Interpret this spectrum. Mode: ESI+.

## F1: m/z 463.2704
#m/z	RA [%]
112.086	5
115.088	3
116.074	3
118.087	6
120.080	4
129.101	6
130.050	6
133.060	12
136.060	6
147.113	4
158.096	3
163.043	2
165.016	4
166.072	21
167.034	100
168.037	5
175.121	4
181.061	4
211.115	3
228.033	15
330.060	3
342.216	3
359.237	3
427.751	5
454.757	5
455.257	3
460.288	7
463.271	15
By mass alone: 130.050 C5H8NO3+, 118.087 C5H12NO2+. Formula: undetermined. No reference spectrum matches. Retention 0.4 min.

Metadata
Source: Solanum tuberosum
MS platform: maXis
Preparation in this study: C18 reversed-phase UHPLC on a Bruker maXis Impact, positive polarity, LC-MS and LC-MS/MS.
Method: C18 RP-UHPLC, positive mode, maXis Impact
Dataset: Food potato 2018
